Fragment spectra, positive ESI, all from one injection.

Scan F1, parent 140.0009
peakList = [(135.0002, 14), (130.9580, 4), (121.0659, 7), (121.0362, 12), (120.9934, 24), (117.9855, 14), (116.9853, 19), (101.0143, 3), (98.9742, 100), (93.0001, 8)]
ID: Likely inorganic or metal-containing ion. RT 34 s.

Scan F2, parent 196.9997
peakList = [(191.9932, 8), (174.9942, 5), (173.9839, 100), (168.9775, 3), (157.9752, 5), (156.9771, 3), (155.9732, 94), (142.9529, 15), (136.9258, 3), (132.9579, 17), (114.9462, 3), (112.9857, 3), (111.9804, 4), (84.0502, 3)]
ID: Likely inorganic or metal-containing ion. RT 63 s.

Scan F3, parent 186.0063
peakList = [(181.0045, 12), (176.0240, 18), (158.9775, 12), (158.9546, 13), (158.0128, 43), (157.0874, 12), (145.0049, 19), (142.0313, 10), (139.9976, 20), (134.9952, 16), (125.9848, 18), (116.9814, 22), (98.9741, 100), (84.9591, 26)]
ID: Likely calcium adduct ion: CaC6H7N2ONa+. RT 47 s.

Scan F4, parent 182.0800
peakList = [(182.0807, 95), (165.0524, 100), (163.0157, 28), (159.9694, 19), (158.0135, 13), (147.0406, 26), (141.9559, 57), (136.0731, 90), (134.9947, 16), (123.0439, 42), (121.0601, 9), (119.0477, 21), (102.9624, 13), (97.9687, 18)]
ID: Ion formula C9H12NO3+; adduct and structure open. This scan alone may not settle the call. RT 30 s.

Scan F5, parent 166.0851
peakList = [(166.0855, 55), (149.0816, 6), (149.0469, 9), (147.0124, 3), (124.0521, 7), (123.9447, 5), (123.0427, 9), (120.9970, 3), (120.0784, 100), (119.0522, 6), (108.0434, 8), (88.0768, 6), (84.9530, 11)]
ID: Tentative composition C9H12NO2+. This scan alone may not settle the call. RT 32 s.

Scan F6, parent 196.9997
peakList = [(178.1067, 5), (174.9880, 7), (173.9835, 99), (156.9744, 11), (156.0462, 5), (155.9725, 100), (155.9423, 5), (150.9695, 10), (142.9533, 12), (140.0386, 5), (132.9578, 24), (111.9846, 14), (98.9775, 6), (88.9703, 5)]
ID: Likely inorganic or metal-containing ion. RT 98 s.

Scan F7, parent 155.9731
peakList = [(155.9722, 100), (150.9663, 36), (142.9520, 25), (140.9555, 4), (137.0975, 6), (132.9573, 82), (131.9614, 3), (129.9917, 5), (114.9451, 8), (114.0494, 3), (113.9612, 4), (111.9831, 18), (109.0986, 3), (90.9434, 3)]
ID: Likely inorganic or metal-containing ion. RT 59 s.

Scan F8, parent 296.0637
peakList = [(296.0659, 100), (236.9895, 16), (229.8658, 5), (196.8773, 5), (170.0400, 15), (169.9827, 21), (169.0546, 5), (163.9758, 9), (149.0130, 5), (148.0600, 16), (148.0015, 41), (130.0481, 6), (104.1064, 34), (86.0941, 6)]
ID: Neutral losses: C3H9N to 236.9895. Formula: undetermined. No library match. RT 16 s.

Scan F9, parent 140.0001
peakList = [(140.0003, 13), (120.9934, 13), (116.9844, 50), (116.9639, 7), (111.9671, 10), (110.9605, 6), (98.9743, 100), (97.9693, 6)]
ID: Likely inorganic or metal-containing ion. RT 68 s.

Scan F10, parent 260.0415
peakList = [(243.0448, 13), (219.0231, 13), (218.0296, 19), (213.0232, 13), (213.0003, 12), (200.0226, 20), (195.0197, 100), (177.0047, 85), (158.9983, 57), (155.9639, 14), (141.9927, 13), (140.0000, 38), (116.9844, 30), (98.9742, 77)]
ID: Likely calcium adduct ion: CaC8H14NO6+. RT 50 s.

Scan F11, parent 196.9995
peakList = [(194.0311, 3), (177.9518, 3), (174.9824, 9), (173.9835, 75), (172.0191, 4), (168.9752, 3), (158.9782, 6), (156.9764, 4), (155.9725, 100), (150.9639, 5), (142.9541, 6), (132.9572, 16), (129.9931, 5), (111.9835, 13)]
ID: Likely inorganic or metal-containing ion. RT 31 s.

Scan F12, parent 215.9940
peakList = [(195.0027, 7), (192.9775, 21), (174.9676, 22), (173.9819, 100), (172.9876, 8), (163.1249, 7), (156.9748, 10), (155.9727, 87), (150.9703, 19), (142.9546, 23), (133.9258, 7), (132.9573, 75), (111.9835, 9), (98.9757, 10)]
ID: Likely inorganic or metal-containing ion. RT 60 s.

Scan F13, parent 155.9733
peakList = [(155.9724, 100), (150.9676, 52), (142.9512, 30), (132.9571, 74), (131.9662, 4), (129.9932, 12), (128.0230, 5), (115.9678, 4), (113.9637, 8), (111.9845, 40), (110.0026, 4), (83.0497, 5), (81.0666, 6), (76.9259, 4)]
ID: Likely inorganic or metal-containing ion. RT 93 s.

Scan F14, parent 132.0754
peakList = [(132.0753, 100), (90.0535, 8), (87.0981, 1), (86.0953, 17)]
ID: Ion formula C4H10N3O2+; adduct and structure open. RT 18 s.

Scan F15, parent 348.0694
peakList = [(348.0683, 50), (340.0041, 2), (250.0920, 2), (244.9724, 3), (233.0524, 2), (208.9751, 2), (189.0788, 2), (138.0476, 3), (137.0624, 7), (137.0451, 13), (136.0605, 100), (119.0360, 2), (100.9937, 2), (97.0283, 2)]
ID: Likely adenosine 5'-monophosphate, Nc1ncnc2c1ncn2C1OC(COP(=O)(O)O)C(O)C1O (C10H14N5O7P, [M+H]+). Class: Purine nucleotides. RT 21 s.
Possible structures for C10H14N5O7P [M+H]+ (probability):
- adenosine 5'-monophosphate, Nc1ncnc2c1ncn2C1OC(COP(=O)(O)O)C(O)C1O, p=78%
- 3'-AMP, Nc1ncnc2c1ncn2C1OC(CO)C(OP(=O)(O)O)C1O, p=3%
- other, p=19%
Peak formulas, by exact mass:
- 137.0451: C5H5N4O+
- 348.0683: C10H15N5O7P+ precursor

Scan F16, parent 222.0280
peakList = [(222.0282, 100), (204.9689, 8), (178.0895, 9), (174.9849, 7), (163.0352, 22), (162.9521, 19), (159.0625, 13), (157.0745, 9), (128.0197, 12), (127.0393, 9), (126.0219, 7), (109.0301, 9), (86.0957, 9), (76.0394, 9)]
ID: Tentative composition C5H14KNO4P+. This scan alone may not settle the call. RT 17 s.

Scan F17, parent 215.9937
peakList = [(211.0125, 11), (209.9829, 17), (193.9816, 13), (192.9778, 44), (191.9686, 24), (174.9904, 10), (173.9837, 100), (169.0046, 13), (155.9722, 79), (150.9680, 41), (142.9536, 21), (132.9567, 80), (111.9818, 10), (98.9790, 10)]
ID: Likely inorganic or metal-containing ion. RT 26 s.

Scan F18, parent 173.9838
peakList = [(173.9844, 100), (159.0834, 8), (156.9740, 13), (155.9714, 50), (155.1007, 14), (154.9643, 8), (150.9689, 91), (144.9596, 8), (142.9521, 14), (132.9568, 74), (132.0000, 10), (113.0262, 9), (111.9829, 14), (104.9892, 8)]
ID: Likely inorganic or metal-containing ion. RT 71 s.

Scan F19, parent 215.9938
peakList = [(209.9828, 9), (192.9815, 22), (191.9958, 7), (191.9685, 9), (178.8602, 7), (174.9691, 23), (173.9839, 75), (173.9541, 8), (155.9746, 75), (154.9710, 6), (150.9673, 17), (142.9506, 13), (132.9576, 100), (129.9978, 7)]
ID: Likely inorganic or metal-containing ion. RT 93 s.

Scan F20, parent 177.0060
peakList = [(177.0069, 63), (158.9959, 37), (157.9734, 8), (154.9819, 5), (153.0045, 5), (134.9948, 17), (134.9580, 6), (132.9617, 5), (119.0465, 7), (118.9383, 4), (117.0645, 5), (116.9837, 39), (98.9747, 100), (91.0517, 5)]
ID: Likely inorganic or metal-containing ion. RT 95 s.

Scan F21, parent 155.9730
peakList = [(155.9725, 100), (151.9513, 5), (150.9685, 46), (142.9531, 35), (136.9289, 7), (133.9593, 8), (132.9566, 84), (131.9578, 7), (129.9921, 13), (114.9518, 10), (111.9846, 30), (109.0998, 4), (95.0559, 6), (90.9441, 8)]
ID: Likely inorganic or metal-containing ion. RT 29 s.

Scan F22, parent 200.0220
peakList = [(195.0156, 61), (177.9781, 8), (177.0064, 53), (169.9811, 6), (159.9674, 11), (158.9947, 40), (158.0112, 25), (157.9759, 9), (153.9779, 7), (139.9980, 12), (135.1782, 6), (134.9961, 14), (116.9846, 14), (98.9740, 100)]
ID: Likely calcium adduct ion: CaC6H10NO4+. RT 77 s.

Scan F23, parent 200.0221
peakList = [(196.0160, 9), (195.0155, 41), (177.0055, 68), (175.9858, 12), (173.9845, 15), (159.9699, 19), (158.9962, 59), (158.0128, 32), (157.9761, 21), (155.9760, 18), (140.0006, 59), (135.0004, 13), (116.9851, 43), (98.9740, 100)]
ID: Likely calcium adduct ion: CaC6H10NO4+. RT 46 s.

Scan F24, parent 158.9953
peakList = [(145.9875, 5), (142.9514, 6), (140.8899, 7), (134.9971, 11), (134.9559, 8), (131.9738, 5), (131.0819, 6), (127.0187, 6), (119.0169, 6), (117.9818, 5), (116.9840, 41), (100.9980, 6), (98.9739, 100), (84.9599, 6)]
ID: Likely inorganic or metal-containing ion. RT 23 s.

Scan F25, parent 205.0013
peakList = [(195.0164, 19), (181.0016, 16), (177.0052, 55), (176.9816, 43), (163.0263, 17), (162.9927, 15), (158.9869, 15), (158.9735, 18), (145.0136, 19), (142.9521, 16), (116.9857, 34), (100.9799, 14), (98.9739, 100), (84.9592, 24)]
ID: Tentative composition C6H6ClN2O4+. This scan alone may not settle the call. RT 79 s.

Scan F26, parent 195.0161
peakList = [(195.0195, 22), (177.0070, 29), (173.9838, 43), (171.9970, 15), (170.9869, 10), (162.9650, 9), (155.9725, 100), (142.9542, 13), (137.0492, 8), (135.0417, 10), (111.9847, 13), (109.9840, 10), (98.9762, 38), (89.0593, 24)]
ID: Likely inorganic or metal-containing ion. This scan alone may not settle the call. RT 97 s.

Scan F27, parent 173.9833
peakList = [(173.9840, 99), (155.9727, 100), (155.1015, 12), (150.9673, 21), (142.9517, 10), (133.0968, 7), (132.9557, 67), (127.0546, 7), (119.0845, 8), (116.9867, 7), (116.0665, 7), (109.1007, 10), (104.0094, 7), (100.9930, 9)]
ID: Likely inorganic or metal-containing ion. RT 31 s.

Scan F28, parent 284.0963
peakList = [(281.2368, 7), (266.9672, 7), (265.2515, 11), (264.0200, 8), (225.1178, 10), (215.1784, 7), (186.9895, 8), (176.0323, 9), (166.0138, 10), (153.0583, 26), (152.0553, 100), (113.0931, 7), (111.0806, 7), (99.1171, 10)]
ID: C10H14N5O5+; most likely C10H13N5O5 as [M+H]+. No structure assigned. This scan alone may not settle the call. RT 69 s.
Peak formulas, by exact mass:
- 111.0806: C7H11O+
- 166.0138: C7H4NO4+

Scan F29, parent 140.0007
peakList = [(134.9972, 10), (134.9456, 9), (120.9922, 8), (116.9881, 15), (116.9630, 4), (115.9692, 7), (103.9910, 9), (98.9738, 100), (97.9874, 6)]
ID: Likely inorganic or metal-containing ion. RT 102 s.

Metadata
Species: Mus musculus
MS platform: Bruker impact HD (Q-TOF)
This injection: time: embryonic day 15.5
Title: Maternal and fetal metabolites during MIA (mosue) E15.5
